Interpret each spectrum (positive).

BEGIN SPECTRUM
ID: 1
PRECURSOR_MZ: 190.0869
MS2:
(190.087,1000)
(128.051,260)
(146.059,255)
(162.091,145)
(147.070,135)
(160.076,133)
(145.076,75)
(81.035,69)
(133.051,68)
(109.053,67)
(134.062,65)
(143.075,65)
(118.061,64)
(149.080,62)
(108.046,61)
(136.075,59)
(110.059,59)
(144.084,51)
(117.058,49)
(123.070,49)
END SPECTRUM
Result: Tentative composition C11H12NO2+. The call may need more than this one scan. Elutes at 0.9 min.

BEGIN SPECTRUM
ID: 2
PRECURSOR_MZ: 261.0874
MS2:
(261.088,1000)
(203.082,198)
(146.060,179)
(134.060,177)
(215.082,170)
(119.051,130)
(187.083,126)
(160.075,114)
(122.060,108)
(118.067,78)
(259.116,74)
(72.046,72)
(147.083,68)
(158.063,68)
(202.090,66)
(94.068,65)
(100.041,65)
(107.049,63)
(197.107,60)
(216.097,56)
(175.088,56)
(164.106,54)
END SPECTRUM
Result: Ion C13H13N2O4+, likely [M+H]+ of C13H12N2O4; structure open. Elutes at 3.5 min.

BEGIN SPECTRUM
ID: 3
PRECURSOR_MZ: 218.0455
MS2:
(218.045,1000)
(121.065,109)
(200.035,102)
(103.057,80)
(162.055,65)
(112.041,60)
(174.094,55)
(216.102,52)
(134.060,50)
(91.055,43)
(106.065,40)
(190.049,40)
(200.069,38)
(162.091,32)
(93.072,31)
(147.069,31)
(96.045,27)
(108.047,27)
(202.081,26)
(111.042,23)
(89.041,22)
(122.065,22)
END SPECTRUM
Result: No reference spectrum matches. No confident formula. Mass differences fit H2O to 200.035. By mass alone: 96.045 C5H6NO+, 91.055 C7H7+. Elutes at 0.7 min.

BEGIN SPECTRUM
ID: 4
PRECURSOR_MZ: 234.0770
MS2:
(109.054,1000) <C6H7NO+•>
(232.098,227)
(188.073,193)
(234.077,186) <C12H12NO4+ precursor>
(146.061,170) <C9H8NO+ (loss of C3H4O3)>
(216.067,131) <C12H10NO3+ (loss of H2O)>
(108.047,121)
(132.082,105) <C9H10N+>
(190.088,105) <C11H12NO2+ (loss of CO2)>
(174.061,100)
(189.080,93)
(160.080,85)
(161.082,85)
(120.083,75)
(122.062,74)
(110.056,73)
(162.087,63)
(188.104,62)
(134.062,59)
(173.080,59)
(174.091,59)
(133.055,59)
END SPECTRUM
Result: Tentative composition C12H12NO4+. The call may need more than this one scan. Estimated probability 0.80. Elutes at 1.1 min.

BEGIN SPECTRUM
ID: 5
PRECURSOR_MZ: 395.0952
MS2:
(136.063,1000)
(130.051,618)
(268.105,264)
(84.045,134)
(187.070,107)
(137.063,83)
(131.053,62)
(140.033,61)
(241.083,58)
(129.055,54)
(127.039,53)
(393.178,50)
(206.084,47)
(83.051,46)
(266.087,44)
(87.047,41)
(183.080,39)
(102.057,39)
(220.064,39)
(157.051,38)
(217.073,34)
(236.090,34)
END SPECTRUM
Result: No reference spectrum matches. No confident formula. By mass alone: 130.051 C5H8NO3+, 129.055 C6H9O3+, 84.045 C4H6NO+. Elutes at 0.3 min.

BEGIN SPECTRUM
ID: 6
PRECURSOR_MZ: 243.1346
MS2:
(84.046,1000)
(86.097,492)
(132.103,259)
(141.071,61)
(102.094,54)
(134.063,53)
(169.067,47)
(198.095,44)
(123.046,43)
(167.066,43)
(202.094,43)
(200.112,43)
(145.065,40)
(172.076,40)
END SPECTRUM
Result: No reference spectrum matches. No confident formula. By mass alone: 132.103 C6H14NO2+, 86.097 C5H12N+. Elutes at 2.9 min.

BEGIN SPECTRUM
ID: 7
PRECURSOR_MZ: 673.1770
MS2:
(163.040,1000) <C9H7O3+>
(337.094,142) <C16H17O8+>
(164.044,104)
(181.050,91) <C9H9O4+>
(177.054,77)
(145.031,40)
(671.242,38)
(338.103,33)
END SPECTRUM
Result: Ion formula C32H33O16+; adduct and structure open. A better scan would help confirm this. Estimated probability 0.93. Elutes at 3.4 min.

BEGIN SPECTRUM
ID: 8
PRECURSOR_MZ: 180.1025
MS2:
(178.123,1000)
(151.063,966) <C8H9NO2+•>
(132.082,795) <C9H10N+ (loss of CH4O2)>
(120.081,623) <C8H10N+ (loss of C2H4O2)>
(107.074,579) <C7H9N+•>
(180.103,507) <C10H14NO2+ precursor>
(136.076,434) <C8H10NO+ (loss of C2H4O)>
(108.081,375) <C7H10N+ (loss of C3H4O2)>
(122.060,325) <C7H8NO+ (loss of C3H6O)>
(133.082,275)
(178.087,273)
(164.071,212) <C9H10NO2+ (loss of CH4)>
(134.097,196) <C9H12N+ (loss of CH2O2)>
(152.070,170) <C8H10NO2+ (loss of C2H4)>
(123.068,159) <C7H9NO+•>
(134.064,152)
(165.078,151) <C9H11NO2+•>
(121.086,141)
(106.065,117) <C7H8N+ (loss of C3H6O2)>
(108.045,114) <C6H6NO+ (loss of C4H8O)>
(137.082,114)
(136.040,111) <C7H6NO2+ (loss of C3H8)>
END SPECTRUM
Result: Ion C10H14NO2+, likely [M+H]+ of C10H13NO2; structure open. Estimated probability 0.94. Elutes at 0.5 min.
Candidates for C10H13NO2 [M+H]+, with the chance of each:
39% 6-methyl-2-propylpyridine-3-carboxylic acid, CCCc1nc(C)ccc1C(=O)O
61% none of these

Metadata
Organism or sample type: Coffea arabica
Acquired on: maXis
Preparation in this study: Solid coffee extracted in ethanol-water 19:1, brewed coffee in ethanol-water 9:1 (FoodOmics protocol); sulfadimethoxine internal standard; C18 reverse-phase UHPLC, Bruker maXis Impact HD, ESI positive, MS/MS.
Study design: Coffee products (ground, whole-bean and brewed) were profiled by untargeted LC-MS/MS as part of a food metabolomics class project. The design compares solid coffee extracts with brewed liquid coffee extracts across commercial products.
Coffee form: ground
Latitude and longitude as deposited: 32.87 N, 117.23 W
Extract: ethanol-water (9:1)
Method: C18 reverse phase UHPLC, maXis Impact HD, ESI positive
Material: brewed liquid coffee
Project: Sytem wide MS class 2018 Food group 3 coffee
Keywords: coffee, food, GFOP
